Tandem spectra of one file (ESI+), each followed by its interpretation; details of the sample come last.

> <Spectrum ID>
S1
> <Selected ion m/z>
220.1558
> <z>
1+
- [56.050,25%] "C3H6N+ loss of C8H12N4"
- [95.061,32%] "C5H7N2+ loss of C6H11N3"
- [97.076,25%] "C5H9N2+ loss of C6H9N3"
- [109.076,33%] "C6H9N2+ loss of C5H9N3"
- [110.072,25%] "C5H8N3+ loss of C6H10N2"
- [111.092,26%] "C6H11N2+ loss of C5H7N3"
- [112.087,25%] "C5H10N3+ loss of C6H8N2"
- [120.056,19%] "C6H6N3+ loss of C5H12N2"
- [124.087,23%] "C6H10N3+ loss of C5H8N2"
- [136.087,22%] "C7H10N3+ loss of C4H8N2"
- [137.082,97%] "C6H9N4+ loss of C5H9N"
- [138.102,26%] "C7H12N3+ loss of C4H6N2"
- [161.082,29%] "C8H9N4+ loss of C3H9N"
- [162.102,32%] "C9H12N3+ loss of C2H6N2"
- [178.109,43%] "C8H12N5+ loss of C3H6"
- [179.093,100%]
- [203.129,29%] "C11H15N4+ loss of NH3"
- [220.155,100%] "C11H18N5+ precursor"
END
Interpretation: Ion formula probably C11H18N5+. Elutes at 668 s.

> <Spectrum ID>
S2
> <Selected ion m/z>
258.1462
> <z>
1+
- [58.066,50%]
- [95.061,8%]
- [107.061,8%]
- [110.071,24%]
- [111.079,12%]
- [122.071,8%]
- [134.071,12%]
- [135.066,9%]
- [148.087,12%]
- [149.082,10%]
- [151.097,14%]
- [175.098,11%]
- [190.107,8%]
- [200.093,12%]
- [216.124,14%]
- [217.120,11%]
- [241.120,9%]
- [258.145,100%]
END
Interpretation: Mass differences fit NH3 to 241.120. Small ions: 122.071 C6H8N3+, 110.071 C5H8N3+, 107.061 C6H7N2+, 95.061 C5H7N2+, 58.066 C3H8N+. Tentative formulas, best first: C12H16N7+ 0.34. Elutes at 652 s.

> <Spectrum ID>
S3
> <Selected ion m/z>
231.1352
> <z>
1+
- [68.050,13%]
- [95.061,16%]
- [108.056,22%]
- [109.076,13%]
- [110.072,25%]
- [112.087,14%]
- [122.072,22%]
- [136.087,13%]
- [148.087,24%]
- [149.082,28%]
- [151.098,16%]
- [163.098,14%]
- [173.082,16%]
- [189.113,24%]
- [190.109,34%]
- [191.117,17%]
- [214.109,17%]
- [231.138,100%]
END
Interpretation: Mass differences fit NH3 to 214.109. Tentative formulas, best first: C11H15N6+ 0.73. Under C11H15N6+: fragment formulas: 214.109 C11H12N5+, 190.109 C9H12N5+, 189.113 C10H13N4+, 173.082 C9H9N4+, 163.098 C8H11N4+, 151.098 C7H11N4+, 149.082 C7H9N4+, 148.087 C8H10N3+, 136.087 C7H10N3+, 122.072 C6H8N3+, 112.087 C5H10N3+, 110.072 C5H8N3+, 109.076 C6H9N2+, 108.056 C5H6N3+, 95.061 C5H7N2+, 68.050 C4H6N+. Elutes at 668 s.

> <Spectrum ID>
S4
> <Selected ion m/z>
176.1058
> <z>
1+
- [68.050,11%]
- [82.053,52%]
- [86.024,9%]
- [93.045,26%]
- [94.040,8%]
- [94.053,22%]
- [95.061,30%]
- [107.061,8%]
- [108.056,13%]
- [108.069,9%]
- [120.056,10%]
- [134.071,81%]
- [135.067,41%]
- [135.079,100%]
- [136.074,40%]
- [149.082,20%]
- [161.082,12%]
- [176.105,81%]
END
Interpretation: Small ions: 134.071 C7H8N3+, 120.056 C6H6N3+, 107.061 C6H7N2+, 68.050 C4H6N+. Elutes at 666 s.

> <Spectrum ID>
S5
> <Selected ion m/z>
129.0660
- [56.050,6%] "C3H6N+ loss of C2H3NO2"
- [58.066,7%] "C3H8N+ loss of C2HNO2"
- [59.061,65%] "C2H7N2+ loss of C3H2O2"
- [60.045,42%] "C2H6NO+ loss of C3H3NO"
- [70.066,37%] "C4H8N+ loss of CHNO2"
- [71.069,24%]
- [72.081,6%]
- [83.061,25%] "C4H7N2+ loss of CH2O2"
- [84.045,27%] "C4H6NO+ loss of CH3NO"
- [84.081,6%]
- [85.077,6%] "C4H9N2+ loss of CO2"
- [86.061,8%] "C4H8NO+ loss of HNCO"
- [87.092,17%]
- [88.076,11%]
- [101.071,6%] "C4H9N2O+ loss of CO"
- [111.092,13%]
- [112.095,100%]
- [129.066,9%] "C5H9N2O2+ precursor"
END
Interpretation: Ion formula C5H9N2O2+; adduct and structure open. Elutes at 648 s.

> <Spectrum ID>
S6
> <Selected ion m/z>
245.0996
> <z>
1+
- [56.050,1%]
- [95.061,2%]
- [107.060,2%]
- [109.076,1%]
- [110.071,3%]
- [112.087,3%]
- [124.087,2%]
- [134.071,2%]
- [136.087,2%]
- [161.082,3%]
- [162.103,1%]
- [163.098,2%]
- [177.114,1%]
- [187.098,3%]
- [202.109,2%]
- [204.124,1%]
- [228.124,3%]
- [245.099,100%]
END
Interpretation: Ion formula probably C9H18NaO6+. Another ion of the same compound would help confirm this. Elutes at 657 s.

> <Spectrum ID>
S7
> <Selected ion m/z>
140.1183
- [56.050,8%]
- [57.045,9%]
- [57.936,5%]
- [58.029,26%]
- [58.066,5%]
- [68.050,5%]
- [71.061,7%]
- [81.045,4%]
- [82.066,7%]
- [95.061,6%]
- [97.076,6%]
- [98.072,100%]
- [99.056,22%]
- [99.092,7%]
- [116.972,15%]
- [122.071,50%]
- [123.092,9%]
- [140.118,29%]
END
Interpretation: Ion formula C7H14N3+; adduct and structure open. Elutes at 659 s.

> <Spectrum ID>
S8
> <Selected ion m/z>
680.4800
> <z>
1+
- [52.080,2%]
- [54.936,2%]
- [57.071,37%] "C4H9+ (piece *C(C)(C)C)"
- [73.004,2%]
- [91.055,4%] "C7H7+"
- [147.117,4%] "C11H15+"
- [206.148,2%]
- [224.957,2%]
- [251.046,13%]
- [327.078,99%] "C18H16O4P+"
- [383.140,54%] "C22H24O4P+"
- [399.489,2%]
- [439.203,100%] "C26H32O4P+"
- [439.263,4%]
- [495.265,84%]
- [551.329,31%] "C34H48O4P+ loss of C8H19N"
- [607.390,74%] "C38H56O4P+ loss of C4H11N"
- [663.451,37%]
END
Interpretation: [M+NH4]+ of C42H63O4P, probably Tris(2,4-di-tert-butylphenyl)phosphate, CC(C)(C)c1ccc(OP(=O)(Oc2ccc(C(C)(C)C)cc2C(C)(C)C)Oc2ccc(C(C)(C)C)cc2C(C)(C)C)c(C(C)(C)C)c1. Class: Organic phosphoric acids and derivatives. Elutes at 668 s.
Candidates for C42H63O4P [M+NH4]+, with the chance of each: Tris(2,4-di-tert-butylphenyl)phosphate, CC(C)(C)c1ccc(OP(=O)(Oc2ccc(C(C)(C)C)cc2C(C)(C)C)Oc2ccc(C(C)(C)C)cc2C(C)(C)C)c(C(C)(C)C)c1 (71%); other (29%)

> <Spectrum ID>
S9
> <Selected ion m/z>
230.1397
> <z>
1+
- [56.050,2%] "C3H6N+ loss of C9H10N4"
- [57.070,7%] "C4H9+ loss of C8H7N5"
- [58.066,32%] "C3H8N+ loss of C9H8N4"
- [62.061,5%]
- [97.076,2%] "C5H9N2+ loss of C7H7N3"
- [107.061,5%] "C6H7N2+ loss of C6H9N3"
- [109.076,3%] "C6H9N2+ loss of C6H7N3"
- [124.087,2%] "C6H10N3+ loss of C6H6N2"
- [128.951,5%]
- [134.071,2%] "C7H8N3+ loss of C5H8N2"
- [148.087,17%] "C8H10N3+ loss of C4H6N2"
- [149.081,2%]
- [172.087,2%] "C10H10N3+ loss of C2H6N2"
- [188.094,5%] "C9H10N5+ loss of C3H6"
- [189.113,9%]
- [212.237,3%]
- [213.113,2%] "C12H13N4+ loss of NH3"
- [230.141,100%] "C12H16N5+ precursor"
END
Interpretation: Ion formula probably C12H16N5+. This scan alone may not settle the call. Elutes at 655 s.
Candidates for C12H15N5 [M+H]+, with the chance of each: CN1CCN=C1Nc1cccc2nn(C)cc12 (in silico) (4%); Cc1c(NC2=NCCN2C)ccc2[nH]cnc12 (in silico) (3%); 2-methyl-N-propyl-5-pyrimidin-5-ylpyrimidin-4-amine, CCCNc1nc(C)ncc1-c1cncnc1 (3%); other (90%)

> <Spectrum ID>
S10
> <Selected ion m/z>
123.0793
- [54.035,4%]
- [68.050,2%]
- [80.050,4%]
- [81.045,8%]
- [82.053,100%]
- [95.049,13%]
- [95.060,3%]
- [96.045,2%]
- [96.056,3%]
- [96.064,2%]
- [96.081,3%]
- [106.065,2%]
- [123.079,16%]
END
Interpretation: Mass differences fit C2H4 to 95.049. Small ions: 95.049 C6H7O+, 81.045 C4H5N2+. Elutes at 653 s.

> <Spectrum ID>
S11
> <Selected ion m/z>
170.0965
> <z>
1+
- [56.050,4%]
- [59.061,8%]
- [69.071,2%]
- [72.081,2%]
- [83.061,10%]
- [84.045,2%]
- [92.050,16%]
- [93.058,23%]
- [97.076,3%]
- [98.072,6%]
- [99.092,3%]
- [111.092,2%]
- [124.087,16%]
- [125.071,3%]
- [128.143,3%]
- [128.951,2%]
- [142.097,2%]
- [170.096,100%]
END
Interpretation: Ion formula C12H12N+; adduct and structure open. Elutes at 659 s.

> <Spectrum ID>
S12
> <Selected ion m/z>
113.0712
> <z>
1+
- [54.035,16%] "C3H4N+ loss of C2H5NO"
- [56.050,3%]
- [58.066,3%]
- [60.045,5%] "C2H6NO+ loss of C3H3N"
- [68.050,2%]
- [69.034,3%]
- [70.029,2%]
- [70.066,15%] "C4H8N+ loss of HNCO"
- [71.061,3%]
- [72.081,4%]
- [83.061,100%] "C4H7N2+ loss of CH2O"
- [86.061,2%]
- [95.061,5%] "C5H7N2+ loss of H2O"
- [96.081,16%]
- [113.071,11%] "C5H9N2O+ precursor"
END
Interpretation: Ion C5H9N2O+, likely [M+H]+ of C5H8N2O; structure open. Elutes at 645 s.

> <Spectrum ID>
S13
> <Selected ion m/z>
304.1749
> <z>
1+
- [58.066,11%]
- [69.034,8%] "C4H5O+ (piece *C(=O)C(=C)C)"
- [91.055,32%] "C7H7+"
- [113.060,100%] "C6H9O2+ (piece *CCOC(=O)C(=C)C)"
- [212.237,8%]
END
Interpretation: [M+NH4]+ of C14H22O6, probably C=C(C)C(=O)OCCOCCOCCOC(=O)C(=C)C. Class: Carboxylic acids and derivatives. Elutes at 650 s.
Candidates for C14H22O6 [M+NH4]+, with the chance of each: C=C(C)C(=O)OCCOCCOCCOC(=O)C(=C)C (75%); other (25%)

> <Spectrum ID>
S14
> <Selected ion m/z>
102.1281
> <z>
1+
- [56.050,9%]
- [57.071,2%] "C4H9+ loss of C2H7N"
- [58.066,13%] "C3H8N+ loss of C3H8"
- [59.061,5%]
- [59.074,5%]
- [60.045,3%]
- [60.058,1%]
- [60.064,5%]
- [72.081,5%] "C4H10N+ loss of C2H6"
- [74.061,2%]
- [74.097,20%] "C4H12N+ loss of C2H4"
- [84.081,1%]
- [85.029,3%]
- [87.068,4%]
- [102.128,100%] "C6H16N+ precursor"
END
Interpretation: Tentatively Triethylamine, CCN(CC)CC (C6H15N, [M+H]+). Class: Organonitrogen compounds. Elutes at 665 s.
Candidates for C6H15N [M+H]+, with the chance of each: Triethylamine, CCN(CC)CC (59%); N,N-dimethylbutylamine, CCCCN(C)C (4%); hexylamine, CCCCCCN (3%); other (34%)

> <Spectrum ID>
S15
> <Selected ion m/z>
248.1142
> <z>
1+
- [68.050,8%] "C4H6N+ loss of C7H8N4O2"
- [95.061,33%] "C5H7N2+ loss of C6H7N3O2"
- [97.077,5%] "C5H9N2+ loss of C6H5N3O2"
- [110.071,14%] "C5H8N3+ loss of C6H6N2O2"
- [120.056,16%] "C6H6N3+ loss of C5H8N2O2"
- [122.071,6%] "C6H8N3+ loss of C5H6N2O2"
- [124.087,33%] "C6H10N3+ loss of C5H4N2O2"
- [125.090,20%]
- [134.071,5%] "C7H8N3+ loss of C4H6N2O2"
- [137.082,86%] "C6H9N4+ loss of C5H5NO2"
- [161.082,100%] "C8H9N4+ loss of C3H5NO2"
- [165.077,13%] "C7H9N4O+ loss of C4H5NO"
- [179.093,78%] "C8H11N4O+ loss of C3H3NO"
- [202.109,26%] "C10H12N5+ loss of CH2O2"
- [206.104,5%] "C9H12N5O+ loss of C2H2O"
- [207.088,23%] "C9H11N4O2+ loss of C2H3N"
- [220.120,30%] "C10H14N5O+ loss of CO"
- [248.113,6%] "C11H14N5O2+ precursor"
END
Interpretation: Ion formula probably C11H14N5O2+. Elutes at 666 s.

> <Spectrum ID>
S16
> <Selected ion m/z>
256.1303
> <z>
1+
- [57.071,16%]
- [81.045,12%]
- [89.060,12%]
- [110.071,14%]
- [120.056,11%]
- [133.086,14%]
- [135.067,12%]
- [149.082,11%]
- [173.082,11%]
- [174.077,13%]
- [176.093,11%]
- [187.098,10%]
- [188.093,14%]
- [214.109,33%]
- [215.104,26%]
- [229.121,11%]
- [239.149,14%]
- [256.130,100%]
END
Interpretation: Mass differences fit HCN to 229.121. Tentative formulas, best first: C11H18N3O4+ 0.51. The first would be C11H17N3O4 as [M+H]+. Under C11H18N3O4+: fragments: 215.104 C9H15N2O4+, 214.109 C10H16NO4+, 188.093 C8H14NO4+, 176.093 C7H14NO4+, 174.077 C7H12NO4+, 149.082 C6H13O4+, 133.086 C6H13O3+, 120.056 C6H6N3+, 110.071 C5H8N3+, 89.060 C4H9O2+, 81.045 C4H5N2+, 57.071 C4H9+. Elutes at 655 s.

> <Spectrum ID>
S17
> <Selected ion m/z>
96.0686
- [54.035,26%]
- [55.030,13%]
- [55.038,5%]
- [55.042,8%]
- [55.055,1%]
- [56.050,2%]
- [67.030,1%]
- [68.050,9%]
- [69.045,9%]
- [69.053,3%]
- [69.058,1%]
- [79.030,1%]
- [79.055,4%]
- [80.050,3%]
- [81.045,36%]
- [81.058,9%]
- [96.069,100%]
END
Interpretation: Small ions: 81.045 C4H5N2+, 80.050 C5H6N+, 69.045 C3H5N2+, 68.050 C4H6N+, 56.050 C3H6N+, 55.030 C2H3N2+, 54.035 C3H4N+. Elutes at 648 s.

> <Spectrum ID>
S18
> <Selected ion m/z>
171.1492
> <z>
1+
- [55.055,16%] "C4H7+ loss of C5H12N2O"
- [56.050,3%]
- [59.061,4%] "C2H7N2+ loss of C7H12O"
- [70.066,3%]
- [72.045,88%] "C3H6NO+ loss of C6H13N"
- [72.081,4%] "C4H10N+ loss of C5H9NO"
- [83.086,22%] "C6H11+ loss of C3H8N2O"
- [84.045,3%]
- [85.076,6%] "C4H9N2+ loss of C5H10O"
- [89.071,78%] "C3H9N2O+ loss of C6H10"
- [92.050,4%] "C6H6N+ loss of C3H13NO"
- [93.058,5%]
- [94.061,5%]
- [111.092,10%] "C6H11N2+ loss of C3H8O"
- [112.087,3%]
- [113.108,18%] "C6H13N2+ loss of C3H6O"
- [154.134,11%]
- [171.149,100%] "C9H19N2O+ precursor"
END
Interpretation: Ion C9H19N2O+, likely [M+H]+ of C9H18N2O; structure open. Elutes at 656 s.
Candidates for C9H18N2O [M+H]+, with the chance of each: 3-Cyclohexyl-1,1-dimethylurea, CN(C)C(=O)NC1CCCCC1 (27%); other (73%)

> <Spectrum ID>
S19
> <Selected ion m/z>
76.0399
- [58.029,17%] "C2H4NO+ loss of H2O"
- [58.066,3%]
- [59.037,79%]
- [76.040,100%] "C2H6NO2+ precursor"
END
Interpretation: Ion formula probably C2H6NO2+. Elutes at 653 s.
Candidates for C2H5NO2 [M+H]+, with the chance of each: N,N-dihydroxyethenamine, C=CN(O)O (11%); Glycine, NCC(=O)O (8%); Nitroethane, CC[N+](=O)[O-] (6%); 2-hydroxyacetamide, NC(=O)CO (5%); Acetohydroxamic acid, CC(=O)NO (4%); other (66%)

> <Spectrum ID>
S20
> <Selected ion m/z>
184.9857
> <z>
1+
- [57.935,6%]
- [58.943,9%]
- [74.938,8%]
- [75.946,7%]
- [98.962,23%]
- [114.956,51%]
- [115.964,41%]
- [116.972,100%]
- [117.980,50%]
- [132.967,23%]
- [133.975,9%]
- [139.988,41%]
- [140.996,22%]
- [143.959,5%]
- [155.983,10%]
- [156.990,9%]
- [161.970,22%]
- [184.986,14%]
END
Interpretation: Likely inorganic or metal-containing ion. Elutes at 654 s.

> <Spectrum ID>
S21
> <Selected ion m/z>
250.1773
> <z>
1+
- [81.045,6%] "C4H5N2+ loss of C7H15N5"
- [85.077,4%] "C4H9N2+ loss of C7H11N5"
- [95.061,7%] "C5H7N2+ loss of C6H13N5"
- [97.077,5%] "C5H9N2+ loss of C6H11N5"
- [111.093,4%] "C6H11N2+ loss of C5H9N5"
- [112.087,5%] "C5H10N3+ loss of C6H10N4"
- [136.087,6%] "C7H10N3+ loss of C4H10N4"
- [150.922,5%]
- [163.099,6%] "C8H11N4+ loss of C3H9N3"
- [204.124,8%]
- [238.905,4%]
- [250.179,100%] "C11H20N7+ precursor"
END
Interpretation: Ion formula probably C11H20N7+. This scan alone may not settle the call. Elutes at 646 s.

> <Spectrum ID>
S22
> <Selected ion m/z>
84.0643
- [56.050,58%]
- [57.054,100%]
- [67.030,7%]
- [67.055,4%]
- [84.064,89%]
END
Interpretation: Mass differences fit HCN to 57.054. Elutes at 660 s.

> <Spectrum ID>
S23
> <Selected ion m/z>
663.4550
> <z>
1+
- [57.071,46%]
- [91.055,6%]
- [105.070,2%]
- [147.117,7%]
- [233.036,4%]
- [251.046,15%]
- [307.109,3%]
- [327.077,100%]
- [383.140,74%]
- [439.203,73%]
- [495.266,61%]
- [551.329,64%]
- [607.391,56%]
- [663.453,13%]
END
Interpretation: Small ions: 147.117 C11H15+, 91.055 C7H7+, 57.071 C4H9+. Elutes at 665 s.

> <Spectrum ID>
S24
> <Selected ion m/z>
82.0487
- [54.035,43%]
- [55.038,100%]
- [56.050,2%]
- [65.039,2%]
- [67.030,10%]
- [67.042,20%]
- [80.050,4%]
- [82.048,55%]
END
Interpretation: Mass differences fit HCN to 55.038. Elutes at 660 s.

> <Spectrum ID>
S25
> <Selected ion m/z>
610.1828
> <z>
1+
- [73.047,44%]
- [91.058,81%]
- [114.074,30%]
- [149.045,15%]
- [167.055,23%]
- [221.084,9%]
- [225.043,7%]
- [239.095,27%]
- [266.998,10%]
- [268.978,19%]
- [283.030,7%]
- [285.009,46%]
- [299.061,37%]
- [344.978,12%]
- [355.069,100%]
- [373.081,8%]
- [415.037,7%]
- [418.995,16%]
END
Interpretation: Likely siloxane background ion. Elutes at 667 s.

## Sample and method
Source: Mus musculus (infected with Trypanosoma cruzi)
Mass spectrometer: Q Exactive
Material: blood plasma
Latitude and longitude as deposited: 35.19 N, 97.44 W
Treatment: benznidazole
Method: polar C18, positive mode, Q Exactive
Extract: methanol (100%)
Health: acute Chagas disease
Study: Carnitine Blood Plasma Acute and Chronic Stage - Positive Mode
